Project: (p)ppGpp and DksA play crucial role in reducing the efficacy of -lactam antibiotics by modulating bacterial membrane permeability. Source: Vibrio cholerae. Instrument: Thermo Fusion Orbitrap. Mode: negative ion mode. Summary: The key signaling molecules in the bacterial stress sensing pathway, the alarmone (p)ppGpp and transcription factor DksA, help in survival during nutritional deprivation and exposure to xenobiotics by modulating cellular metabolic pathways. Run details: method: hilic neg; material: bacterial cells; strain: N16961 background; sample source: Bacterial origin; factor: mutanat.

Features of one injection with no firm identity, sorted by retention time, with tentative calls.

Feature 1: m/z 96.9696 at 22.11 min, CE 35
Mz 53.5413 ab 15; Mz 55.7610 ab 15; Mz 58.5897 ab 13; Mz 60.9928 ab 100 ion CHO3- (loss of HCl); Mz 61.0459 ab 15; Mz 68.0586 ab 14; Mz 90.3558 ab 17
-> Tentative composition CH2ClO3-. This scan alone may not settle the call.
Chance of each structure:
  0.20 Carbonic acid, O=C(O)O as [M+Cl]-
  0.09 chloromethanetriol, OC(O)(O)Cl as [M-H]-
  0.71 other

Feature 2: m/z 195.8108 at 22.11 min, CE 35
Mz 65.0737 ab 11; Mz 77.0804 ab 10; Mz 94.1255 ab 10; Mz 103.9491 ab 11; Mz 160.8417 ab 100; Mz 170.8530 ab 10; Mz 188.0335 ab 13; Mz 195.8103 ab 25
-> Likely inorganic or metal-containing ion. This scan alone may not settle the call.

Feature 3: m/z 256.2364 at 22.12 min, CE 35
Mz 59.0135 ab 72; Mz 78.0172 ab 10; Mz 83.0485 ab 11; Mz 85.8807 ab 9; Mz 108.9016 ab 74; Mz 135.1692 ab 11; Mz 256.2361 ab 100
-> The ion is C16H31O2-. The selected precursor is its M+1 isotope peak.

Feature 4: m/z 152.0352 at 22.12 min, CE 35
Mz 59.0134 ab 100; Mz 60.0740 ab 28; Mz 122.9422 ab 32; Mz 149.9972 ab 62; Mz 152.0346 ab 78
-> Tentative composition C7H6NO3-.

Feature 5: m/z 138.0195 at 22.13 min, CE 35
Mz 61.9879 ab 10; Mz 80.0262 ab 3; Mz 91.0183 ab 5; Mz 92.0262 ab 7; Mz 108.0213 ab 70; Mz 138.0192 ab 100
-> The ion is C6H4NO3-.

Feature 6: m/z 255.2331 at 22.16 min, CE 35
Mz 59.0135 ab 42 ion C2H3O2- (loss of C14H28); Mz 63.9981 ab 2; Mz 65.0087 ab 2; Mz 89.1204 ab 2; Mz 156.9906 ab 2; Mz 255.2326 ab 100 ion precursor
-> Tentative composition C16H31O2-.
Chance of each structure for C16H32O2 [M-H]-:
  0.08 tetradecan-2-yl acetate, CCCCCCCCCCCCC(C)OC(C)=O
  0.05 Tetradecyl acetate, CCCCCCCCCCCCCCOC(C)=O
  0.05 tetradecan-7-yl acetate, CCCCCCCC(CCCCCC)OC(C)=O
  0.05 tetradecan-6-yl acetate, CCCCCCCCC(CCCCC)OC(C)=O
  0.77 other

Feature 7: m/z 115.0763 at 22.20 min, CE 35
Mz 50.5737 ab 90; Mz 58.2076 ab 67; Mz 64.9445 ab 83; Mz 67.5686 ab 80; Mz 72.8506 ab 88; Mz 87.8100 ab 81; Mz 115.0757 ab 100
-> Tentative composition C6H11O2-. This scan alone may not settle the call. Some main peaks are unassigned, so the spectrum may be mixed.

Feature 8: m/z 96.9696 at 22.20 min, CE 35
Mz 51.0763 ab 14; Mz 51.1955 ab 16; Mz 60.9927 ab 100 ion CHO3- (loss of HCl); Mz 62.7460 ab 17; Mz 74.5745 ab 15; Mz 92.2674 ab 15
-> Tentative composition CH2ClO3-. This scan alone may not settle the call.
Chance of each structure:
  0.20 Carbonic acid, O=C(O)O as [M+Cl]-
  0.09 chloromethanetriol, OC(O)(O)Cl as [M-H]-
  0.71 other

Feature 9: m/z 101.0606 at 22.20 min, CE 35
Mz 51.6255 ab 10; Mz 53.5148 ab 10; Mz 55.1238 ab 9; Mz 59.0135 ab 100 ion C2H3O2- (loss of C3H6); Mz 63.6868 ab 11; Mz 63.8319 ab 11; Mz 75.3590 ab 10; Mz 101.0605 ab 17 ion precursor
-> Likely formula C5H10O2 ([M-H]-, ion C5H9O2-). This scan alone may not settle the call.

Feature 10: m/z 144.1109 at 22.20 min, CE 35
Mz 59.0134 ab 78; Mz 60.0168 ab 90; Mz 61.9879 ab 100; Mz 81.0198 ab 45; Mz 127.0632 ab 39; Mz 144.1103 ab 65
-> The ion is C8H15O2-. The selected precursor is its M+1 isotope peak.

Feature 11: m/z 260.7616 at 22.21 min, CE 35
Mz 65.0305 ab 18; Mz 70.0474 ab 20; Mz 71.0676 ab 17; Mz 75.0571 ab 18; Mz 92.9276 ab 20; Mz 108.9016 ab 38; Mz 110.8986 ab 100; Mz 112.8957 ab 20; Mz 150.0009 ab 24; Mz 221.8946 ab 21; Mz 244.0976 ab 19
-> Likely inorganic or metal-containing ion.

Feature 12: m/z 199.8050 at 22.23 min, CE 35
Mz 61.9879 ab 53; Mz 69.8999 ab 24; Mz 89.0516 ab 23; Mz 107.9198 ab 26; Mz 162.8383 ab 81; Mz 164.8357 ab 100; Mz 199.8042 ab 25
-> Likely inorganic or metal-containing ion. This scan alone may not settle the call.

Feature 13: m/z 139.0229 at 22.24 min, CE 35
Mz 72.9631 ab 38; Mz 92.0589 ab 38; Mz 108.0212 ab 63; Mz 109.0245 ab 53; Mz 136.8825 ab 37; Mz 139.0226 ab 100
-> The ion is C6H4NO3-. The selected precursor is its M+1 isotope peak.

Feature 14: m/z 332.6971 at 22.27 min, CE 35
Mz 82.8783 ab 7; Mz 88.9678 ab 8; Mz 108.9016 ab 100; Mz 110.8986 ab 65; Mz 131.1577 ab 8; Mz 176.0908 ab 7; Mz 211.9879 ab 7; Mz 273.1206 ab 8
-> Likely inorganic or metal-containing ion.

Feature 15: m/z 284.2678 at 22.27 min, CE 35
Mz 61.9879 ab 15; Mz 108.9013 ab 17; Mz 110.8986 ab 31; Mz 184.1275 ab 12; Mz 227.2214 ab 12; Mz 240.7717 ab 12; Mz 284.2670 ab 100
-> Tentative composition C18H35O2-. The selected precursor is its M+1 isotope peak.

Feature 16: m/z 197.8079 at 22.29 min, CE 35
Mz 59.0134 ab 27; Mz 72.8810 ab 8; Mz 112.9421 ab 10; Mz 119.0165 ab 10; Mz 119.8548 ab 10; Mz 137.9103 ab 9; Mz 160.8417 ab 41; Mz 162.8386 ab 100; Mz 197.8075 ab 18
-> Likely inorganic or metal-containing ion.

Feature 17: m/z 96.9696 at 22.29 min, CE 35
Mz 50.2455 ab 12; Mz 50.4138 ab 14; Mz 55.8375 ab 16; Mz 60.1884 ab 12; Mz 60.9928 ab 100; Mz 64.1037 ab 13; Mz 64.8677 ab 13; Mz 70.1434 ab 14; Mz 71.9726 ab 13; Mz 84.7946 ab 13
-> Tentative composition CH2ClO3-. This scan alone may not settle the call. Some main peaks are unassigned, so the spectrum may be mixed.

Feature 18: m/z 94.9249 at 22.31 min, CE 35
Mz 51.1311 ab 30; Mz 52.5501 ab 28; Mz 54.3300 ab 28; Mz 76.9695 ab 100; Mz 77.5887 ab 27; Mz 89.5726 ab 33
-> Likely inorganic or metal-containing ion. This scan alone may not settle the call.

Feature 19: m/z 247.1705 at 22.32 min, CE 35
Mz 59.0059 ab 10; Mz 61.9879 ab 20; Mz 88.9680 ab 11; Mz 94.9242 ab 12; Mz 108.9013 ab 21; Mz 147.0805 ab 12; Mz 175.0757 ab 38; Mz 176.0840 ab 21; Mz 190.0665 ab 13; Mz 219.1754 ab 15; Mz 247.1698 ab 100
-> The ion is C16H23O2-. This scan alone may not settle the call.

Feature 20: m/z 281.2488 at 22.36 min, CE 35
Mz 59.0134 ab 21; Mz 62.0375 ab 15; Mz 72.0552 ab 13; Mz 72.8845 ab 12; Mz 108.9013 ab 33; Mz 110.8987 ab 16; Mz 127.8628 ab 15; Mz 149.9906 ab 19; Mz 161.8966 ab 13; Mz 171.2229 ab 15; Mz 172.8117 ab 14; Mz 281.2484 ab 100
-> Tentative composition C18H33O2-. This scan alone may not settle the call. Some main peaks are unassigned, so the spectrum may be mixed.

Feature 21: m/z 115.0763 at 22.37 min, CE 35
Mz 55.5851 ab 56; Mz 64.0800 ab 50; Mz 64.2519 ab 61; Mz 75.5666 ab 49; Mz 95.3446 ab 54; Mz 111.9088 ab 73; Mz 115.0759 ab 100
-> Tentative composition C6H11O2-. This scan alone may not settle the call. Some main peaks are unassigned, so the spectrum may be mixed.

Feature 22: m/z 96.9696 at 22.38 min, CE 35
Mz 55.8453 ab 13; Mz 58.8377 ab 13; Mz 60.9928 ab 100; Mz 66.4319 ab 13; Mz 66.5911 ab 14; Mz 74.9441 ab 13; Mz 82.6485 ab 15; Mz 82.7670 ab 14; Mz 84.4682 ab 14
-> Tentative composition CH2ClO3-. This scan alone may not settle the call. Some main peaks are unassigned, so the spectrum may be mixed.

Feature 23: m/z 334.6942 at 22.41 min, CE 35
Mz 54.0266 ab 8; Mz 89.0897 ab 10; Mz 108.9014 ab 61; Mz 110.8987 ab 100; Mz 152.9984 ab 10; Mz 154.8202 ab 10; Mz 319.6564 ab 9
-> Likely inorganic or metal-containing ion. This scan alone may not settle the call.

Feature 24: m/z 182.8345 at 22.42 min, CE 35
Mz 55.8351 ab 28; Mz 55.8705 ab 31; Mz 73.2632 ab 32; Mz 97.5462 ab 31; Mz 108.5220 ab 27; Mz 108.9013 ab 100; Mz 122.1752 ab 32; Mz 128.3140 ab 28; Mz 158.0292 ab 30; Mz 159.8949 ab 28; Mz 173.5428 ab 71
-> Likely inorganic or metal-containing ion. This scan alone may not settle the call.

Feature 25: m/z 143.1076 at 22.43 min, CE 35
Mz 59.0135 ab 100 ion C2H3O2- (loss of C6H12); Mz 143.1073 ab 40 ion precursor
-> Likely formula C8H16O2 ([M-H]-, ion C8H15O2-).
Chance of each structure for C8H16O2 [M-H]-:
  0.25 Hexyl acetate, CCCCCCOC(C)=O
  0.75 other
